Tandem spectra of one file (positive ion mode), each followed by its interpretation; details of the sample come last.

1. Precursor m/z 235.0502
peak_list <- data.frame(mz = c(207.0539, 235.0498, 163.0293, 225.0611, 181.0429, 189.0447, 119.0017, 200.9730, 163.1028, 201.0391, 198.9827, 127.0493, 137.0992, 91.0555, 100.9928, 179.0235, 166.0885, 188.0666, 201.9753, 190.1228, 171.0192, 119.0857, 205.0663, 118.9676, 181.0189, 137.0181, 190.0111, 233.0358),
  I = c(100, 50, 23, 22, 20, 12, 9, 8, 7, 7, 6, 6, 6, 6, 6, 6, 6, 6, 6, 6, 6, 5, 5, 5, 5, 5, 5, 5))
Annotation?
Likely metal adduct ion. (p = 0.86). It comes off at 31 s.

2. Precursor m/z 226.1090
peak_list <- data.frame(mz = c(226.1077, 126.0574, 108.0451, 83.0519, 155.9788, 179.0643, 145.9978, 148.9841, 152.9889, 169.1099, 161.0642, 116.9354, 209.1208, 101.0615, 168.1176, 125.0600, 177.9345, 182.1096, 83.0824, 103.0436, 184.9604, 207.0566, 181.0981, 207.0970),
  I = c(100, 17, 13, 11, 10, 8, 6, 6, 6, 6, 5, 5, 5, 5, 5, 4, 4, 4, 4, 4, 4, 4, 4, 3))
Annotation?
Best ion formula, uncertain: C11H16NO4+. A better scan would help confirm this. It comes off at 31 s.

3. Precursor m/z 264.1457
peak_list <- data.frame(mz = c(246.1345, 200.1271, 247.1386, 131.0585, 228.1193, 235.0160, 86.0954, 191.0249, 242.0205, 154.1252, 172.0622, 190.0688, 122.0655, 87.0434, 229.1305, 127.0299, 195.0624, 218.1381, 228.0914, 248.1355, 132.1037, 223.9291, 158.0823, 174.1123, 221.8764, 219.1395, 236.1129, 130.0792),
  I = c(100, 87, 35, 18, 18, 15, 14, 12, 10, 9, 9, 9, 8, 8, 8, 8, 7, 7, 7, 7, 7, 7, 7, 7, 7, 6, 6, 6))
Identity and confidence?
Composition C11H22NO6+; not identified further. A better scan would help confirm this. It comes off at 31 s.

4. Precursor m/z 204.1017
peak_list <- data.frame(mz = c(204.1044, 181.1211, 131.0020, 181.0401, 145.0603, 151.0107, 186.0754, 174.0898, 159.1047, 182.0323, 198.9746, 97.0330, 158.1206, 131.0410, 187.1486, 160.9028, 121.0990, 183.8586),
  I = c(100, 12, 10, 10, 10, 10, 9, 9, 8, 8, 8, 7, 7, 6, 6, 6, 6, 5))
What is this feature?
Best ion formula, uncertain: C12H14NO2+. It comes off at 36 s.

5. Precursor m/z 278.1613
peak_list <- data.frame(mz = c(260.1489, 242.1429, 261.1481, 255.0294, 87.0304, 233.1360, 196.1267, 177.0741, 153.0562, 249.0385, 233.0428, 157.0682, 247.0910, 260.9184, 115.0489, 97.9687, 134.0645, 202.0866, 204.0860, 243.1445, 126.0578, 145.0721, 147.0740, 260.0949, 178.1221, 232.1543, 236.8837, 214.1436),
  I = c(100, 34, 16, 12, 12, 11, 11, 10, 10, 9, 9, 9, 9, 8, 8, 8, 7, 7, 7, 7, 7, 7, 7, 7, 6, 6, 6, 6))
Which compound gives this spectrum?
Best ion formula, uncertain: C12H24NO6+. A better scan would help confirm this. It comes off at 46 s.

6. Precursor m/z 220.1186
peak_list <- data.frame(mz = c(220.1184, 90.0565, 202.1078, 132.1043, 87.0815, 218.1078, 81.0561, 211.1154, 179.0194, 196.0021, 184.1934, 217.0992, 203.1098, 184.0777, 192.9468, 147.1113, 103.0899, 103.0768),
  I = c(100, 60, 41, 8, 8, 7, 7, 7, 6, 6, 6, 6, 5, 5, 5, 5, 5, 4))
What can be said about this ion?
Tentatively pantothenic acid, CC(C)(CO)C(O)C(=O)NCCC(=O)O or a related isomer (C9H17NO5, [M+H]+). (p = 0.60). It comes off at 53 s.
Structure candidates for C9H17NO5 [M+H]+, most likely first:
pantothenic acid, CC(C)(CO)C(O)C(=O)NCCC(=O)O: 0.39
not listed: 0.61
Annotated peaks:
87.0815 C5H11O+ loss of C4H7NO4
90.0565 C3H8NO2+ loss of C6H10O3
103.0768 C5H11O2+ loss of C4H7NO3
202.1078 C9H16NO4+ loss of H2O
220.1184 C9H18NO5+ (precursor)

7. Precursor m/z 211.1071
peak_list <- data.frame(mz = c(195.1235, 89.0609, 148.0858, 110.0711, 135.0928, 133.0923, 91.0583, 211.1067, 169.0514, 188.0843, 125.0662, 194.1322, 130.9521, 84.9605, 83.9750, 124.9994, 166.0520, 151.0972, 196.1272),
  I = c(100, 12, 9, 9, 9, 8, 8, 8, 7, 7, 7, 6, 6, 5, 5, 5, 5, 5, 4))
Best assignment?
Low-mass fragments fit 135.0928 C8H11N2+, 89.0609 C4H9O2+. It comes off at 54 s.

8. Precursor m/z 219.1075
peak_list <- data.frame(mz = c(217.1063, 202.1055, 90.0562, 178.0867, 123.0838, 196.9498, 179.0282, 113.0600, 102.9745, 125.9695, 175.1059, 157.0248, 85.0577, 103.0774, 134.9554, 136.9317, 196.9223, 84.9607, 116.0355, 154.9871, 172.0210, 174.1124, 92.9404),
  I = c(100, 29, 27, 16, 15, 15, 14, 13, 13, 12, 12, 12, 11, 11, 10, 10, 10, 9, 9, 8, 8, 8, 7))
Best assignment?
Low-mass fragments fit 90.0562 C3H8NO2+. It comes off at 57 s.

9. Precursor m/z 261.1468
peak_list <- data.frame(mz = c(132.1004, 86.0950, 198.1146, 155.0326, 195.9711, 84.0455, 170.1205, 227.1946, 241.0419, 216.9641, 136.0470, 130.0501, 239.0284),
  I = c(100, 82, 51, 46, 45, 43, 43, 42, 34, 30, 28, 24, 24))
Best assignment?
Low-mass fragments fit 84.0455 C4H6NO+. It comes off at 104 s.

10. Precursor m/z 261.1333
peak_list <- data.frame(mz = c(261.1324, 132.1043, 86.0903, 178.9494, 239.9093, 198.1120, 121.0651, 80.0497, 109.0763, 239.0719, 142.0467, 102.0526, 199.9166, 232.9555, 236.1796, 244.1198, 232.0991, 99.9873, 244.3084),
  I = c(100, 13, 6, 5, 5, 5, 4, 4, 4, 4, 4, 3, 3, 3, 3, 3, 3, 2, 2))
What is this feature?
Low-mass fragments fit 109.0763 C6H9N2+, 80.0497 C5H6N+. It comes off at 105 s.

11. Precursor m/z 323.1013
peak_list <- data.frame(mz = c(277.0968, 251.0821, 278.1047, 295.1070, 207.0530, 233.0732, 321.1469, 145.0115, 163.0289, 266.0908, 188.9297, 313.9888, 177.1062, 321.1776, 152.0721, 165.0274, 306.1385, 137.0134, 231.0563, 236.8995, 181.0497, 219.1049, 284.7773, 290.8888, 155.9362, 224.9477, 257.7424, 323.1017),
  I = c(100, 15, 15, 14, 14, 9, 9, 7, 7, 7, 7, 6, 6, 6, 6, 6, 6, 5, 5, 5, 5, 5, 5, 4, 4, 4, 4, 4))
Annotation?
Best ion formula, uncertain: C18H15N2O4+. A better scan would help confirm this. It comes off at 108 s.

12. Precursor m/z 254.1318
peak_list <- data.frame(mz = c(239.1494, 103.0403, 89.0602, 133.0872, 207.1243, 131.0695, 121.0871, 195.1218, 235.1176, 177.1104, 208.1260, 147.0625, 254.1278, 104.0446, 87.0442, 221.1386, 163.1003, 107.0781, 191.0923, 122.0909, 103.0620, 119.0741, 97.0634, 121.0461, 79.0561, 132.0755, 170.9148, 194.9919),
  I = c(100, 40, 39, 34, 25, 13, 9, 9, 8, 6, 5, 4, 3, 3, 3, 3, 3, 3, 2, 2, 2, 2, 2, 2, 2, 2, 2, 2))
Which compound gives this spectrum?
Not annotated. It comes off at 110 s.

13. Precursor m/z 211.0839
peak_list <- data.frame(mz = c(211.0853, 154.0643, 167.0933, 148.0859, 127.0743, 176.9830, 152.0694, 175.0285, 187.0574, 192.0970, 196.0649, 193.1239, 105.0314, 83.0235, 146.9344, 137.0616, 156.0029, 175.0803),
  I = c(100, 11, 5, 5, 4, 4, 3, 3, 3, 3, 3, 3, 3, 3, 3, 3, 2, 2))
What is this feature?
Composition C8H11N4O3+; not identified further. A better scan would help confirm this. It comes off at 118 s.

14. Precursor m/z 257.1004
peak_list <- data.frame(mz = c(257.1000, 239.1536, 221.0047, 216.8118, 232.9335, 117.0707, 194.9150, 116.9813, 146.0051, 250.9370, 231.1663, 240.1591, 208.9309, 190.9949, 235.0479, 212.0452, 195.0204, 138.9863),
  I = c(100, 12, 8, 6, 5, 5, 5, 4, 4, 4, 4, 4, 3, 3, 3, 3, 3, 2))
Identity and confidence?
Precursor loses C2H7N to 212.0452. Low-mass fragments fit 117.0707 C9H9+. It comes off at 128 s.

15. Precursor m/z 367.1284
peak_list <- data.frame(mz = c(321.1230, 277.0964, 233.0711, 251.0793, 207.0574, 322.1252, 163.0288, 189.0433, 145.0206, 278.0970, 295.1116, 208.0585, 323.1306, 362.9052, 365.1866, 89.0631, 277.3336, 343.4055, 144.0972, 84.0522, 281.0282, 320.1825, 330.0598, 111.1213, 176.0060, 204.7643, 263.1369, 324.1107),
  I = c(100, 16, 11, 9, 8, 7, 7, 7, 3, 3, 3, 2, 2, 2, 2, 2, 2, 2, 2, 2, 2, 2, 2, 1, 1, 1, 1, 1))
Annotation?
Best ion formula, uncertain: C20H19N2O5+. A better scan would help confirm this. It comes off at 130 s.

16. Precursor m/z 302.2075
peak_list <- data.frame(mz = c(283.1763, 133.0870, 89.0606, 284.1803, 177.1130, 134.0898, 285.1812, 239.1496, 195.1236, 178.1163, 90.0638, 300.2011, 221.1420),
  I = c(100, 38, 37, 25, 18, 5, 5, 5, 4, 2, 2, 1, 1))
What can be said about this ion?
Probably not a sample metabolite as such: magnesium adduct ion, MgC16H31O2Na+. (p = 0.53). It comes off at 130 s.

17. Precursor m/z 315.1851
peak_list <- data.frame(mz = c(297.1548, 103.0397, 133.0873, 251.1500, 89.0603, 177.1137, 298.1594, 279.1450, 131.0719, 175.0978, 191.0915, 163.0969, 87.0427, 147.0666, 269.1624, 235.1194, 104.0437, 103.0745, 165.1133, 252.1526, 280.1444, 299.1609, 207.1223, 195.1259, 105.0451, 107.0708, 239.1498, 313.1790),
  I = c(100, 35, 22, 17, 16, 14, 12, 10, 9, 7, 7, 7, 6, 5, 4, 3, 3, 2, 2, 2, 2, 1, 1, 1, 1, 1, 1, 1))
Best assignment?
Probably not a sample metabolite as such: magnesium adduct ion, MgC15H31O3S+. (p = 0.50). It comes off at 131 s.

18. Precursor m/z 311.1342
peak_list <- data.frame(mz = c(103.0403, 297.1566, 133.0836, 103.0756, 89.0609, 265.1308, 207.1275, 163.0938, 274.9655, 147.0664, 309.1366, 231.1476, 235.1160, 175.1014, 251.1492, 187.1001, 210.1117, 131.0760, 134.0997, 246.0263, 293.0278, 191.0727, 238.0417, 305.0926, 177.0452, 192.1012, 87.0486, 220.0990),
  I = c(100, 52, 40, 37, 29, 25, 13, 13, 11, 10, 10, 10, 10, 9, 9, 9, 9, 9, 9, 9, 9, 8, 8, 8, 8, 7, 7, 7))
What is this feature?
Ion C12H23O9+, likely [M+H]+ of C12H22O9; structure open. (p = 0.79). It comes off at 133 s.
Structure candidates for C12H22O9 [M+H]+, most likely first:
COC(=O)OCCOCCOCCOCCOC(=O)OC: 0.20
not listed: 0.80
Annotated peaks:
89.0609 C4H9O2+
103.0403 C4H7O3+
103.0756 C5H11O2+
147.0664 C6H11O4+ loss of C6H12O5
191.0727 C11H11O3+ loss of CH12O6
265.1308 C11H21O7+ loss of CH2O2

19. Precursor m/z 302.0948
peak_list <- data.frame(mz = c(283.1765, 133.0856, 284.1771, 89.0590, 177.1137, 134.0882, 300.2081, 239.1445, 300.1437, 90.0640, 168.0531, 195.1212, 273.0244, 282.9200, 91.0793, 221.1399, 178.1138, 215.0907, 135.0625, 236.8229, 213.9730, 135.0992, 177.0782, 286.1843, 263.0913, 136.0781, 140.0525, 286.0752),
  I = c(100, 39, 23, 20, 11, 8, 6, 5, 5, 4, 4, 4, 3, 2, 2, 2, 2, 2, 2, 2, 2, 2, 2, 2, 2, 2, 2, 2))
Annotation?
Composition C15H16N3O2S+; not identified further. A better scan would help confirm this. Much of the strong signal is not assigned to this ion. It comes off at 133 s.

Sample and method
Source: Homo sapiens
MS platform: maXis
Study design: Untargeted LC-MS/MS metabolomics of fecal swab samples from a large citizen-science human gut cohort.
Clinical group: unhealthy (not otherwise specified)
Extract: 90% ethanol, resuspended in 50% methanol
Material: feces
Study: AmericanGut3K dataset
Repository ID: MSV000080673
